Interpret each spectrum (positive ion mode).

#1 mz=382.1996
[364.323,2429]; [337.327,690]; [311.142,499] (C23H19O+); [203.106,10000] (C13H15O2+); [126.055,442] (C6H8NO2+); [121.101,732] (C9H13+); [118.105,784]; [117.102,3867]; [109.845,480]; [100.075,2396] (C5H10NO+); [99.092,582]; [95.085,914] (C7H11+); [91.912,495]; [81.070,736] (C6H9+)
What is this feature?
Best ion formula, uncertain: C23H28NO4+. Confidence 0.79. Observed at 364 s.
Chance of each structure for C23H24O4 [M+NH4]+: 2,2-Bis(4-hydroxyphenyl)propane dimethacrylate, C=C(C)C(=O)Oc1ccc(C(C)(C)c2ccc(OC(=O)C(=C)C)cc2)cc1 (30%); something else (70%)

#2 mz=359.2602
[359.261,2988] (precursor); [341.250,10000] (C20H37O2S+); [313.254,636] (C19H37OS+); [305.228,382]; [169.068,491] (C9H13OS+); [151.057,931] (C9H11S+); [121.101,521] (C9H13+); [109.101,512] (C8H13+); [107.085,477] (C8H11+); [95.085,1147] (C7H11+); [93.070,515] (C7H9+); [87.026,745] (C4H7S+); [83.085,449] (C6H11+); [81.070,1318] (C6H9+)
Annotation?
Best ion formula, uncertain: C20H39O3S+. Confidence 0.63. Observed at 326 s.

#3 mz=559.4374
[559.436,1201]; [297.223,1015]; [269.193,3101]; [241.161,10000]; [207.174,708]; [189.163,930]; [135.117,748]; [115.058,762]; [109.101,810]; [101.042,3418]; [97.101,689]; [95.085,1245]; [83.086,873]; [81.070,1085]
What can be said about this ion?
Low-mass fragments fit 135.117 C10H15+, 109.101 C8H13+, 97.101 C7H13+, 95.085 C7H11+, 83.086 C6H11+, 81.070 C6H9+. Formula candidates: C32H63O5S+, score 0.47. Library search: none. Observed at 391 s.

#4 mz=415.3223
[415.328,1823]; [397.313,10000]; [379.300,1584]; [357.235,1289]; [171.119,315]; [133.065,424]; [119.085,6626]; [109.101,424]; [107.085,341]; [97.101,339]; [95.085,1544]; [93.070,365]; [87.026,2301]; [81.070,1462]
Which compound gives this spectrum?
Ion formula C27H43O3+; adduct and structure open. Observed at 371 s.

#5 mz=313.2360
[271.226,1837] (C16H31O3+); [253.216,813] (C16H29O2+); [235.205,895] (C16H27O+); [217.195,1219] (C16H25+); [183.102,1411] (C10H15O3+); [145.049,1427] (C6H9O4+); [127.111,1337] (C8H15O+); [127.039,10000] (C6H7O3+); [109.101,1458] (C8H13+); [99.044,4597] (C5H7O2+); [97.101,1119] (C7H13+); [95.085,1553] (C7H11+); [83.085,881] (C6H11+); [81.070,1394] (C6H9+)
Identity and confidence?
Ion C18H33O4+, likely [M+H]+ of C18H32O4; structure open. Likely class: Fatty Acyls. Confidence 0.84. Observed at 395 s.

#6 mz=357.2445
[357.243,1892] (precursor); [339.235,10000] (C20H35O2S+); [321.224,2771] (C20H33OS+); [197.135,1898] (C12H21S+); [169.104,787] (C10H17S+); [121.101,919] (C9H13+); [111.026,1191] (C6H7S+); [109.101,829] (C8H13+); [107.085,1161] (C8H11+); [97.010,2134] (C5H5S+); [95.085,2266] (C7H11+); [93.070,1653] (C7H9+); [87.026,1606] (C4H7S+); [81.070,2100] (C6H9+)
Which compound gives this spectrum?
Best ion formula, uncertain: C20H37O3S+. Confidence 0.53. Observed at 301 s.

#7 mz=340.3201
[340.320,10000] (precursor); [323.294,2666] (C21H39O2+); [322.309,1613] (C21H40NO+); [135.117,535] (C10H15+); [121.101,577] (C9H13+); [116.070,409] (C5H10NO2+); [109.101,551] (C8H13+); [102.091,940] (C5H12NO+); [97.101,871] (C7H13+); [95.085,1317] (C7H11+); [85.065,822] (C5H9O+); [84.081,1033] (C5H10N+); [83.085,1245] (C6H11+); [81.070,768] (C6H9+)
Best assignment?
A weak lead: NAE 19:1, C21H41NO2, [M+H]+. Confidence 0.54. Observed at 384 s.

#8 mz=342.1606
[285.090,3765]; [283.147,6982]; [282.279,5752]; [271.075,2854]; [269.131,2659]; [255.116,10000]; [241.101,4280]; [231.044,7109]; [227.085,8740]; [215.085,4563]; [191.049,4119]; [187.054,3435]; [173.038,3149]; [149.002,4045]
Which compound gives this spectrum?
No confident formula. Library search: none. Observed at 386 s.

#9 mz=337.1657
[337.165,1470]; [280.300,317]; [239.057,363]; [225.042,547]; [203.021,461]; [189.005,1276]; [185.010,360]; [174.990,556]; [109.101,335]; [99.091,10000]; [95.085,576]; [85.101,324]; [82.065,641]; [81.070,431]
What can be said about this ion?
Likely metal adduct ion. This scan alone may not settle the call. Confidence 0.86. Observed at 386 s.

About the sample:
Sample origin: Homo sapiens
Mass spectrometer: Q Exactive
Clinical group: no disease reported
Material: tooth powder
Method: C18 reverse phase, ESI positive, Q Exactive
Extract: methanol-water (1:1)
Project: phase2 1000 teeth
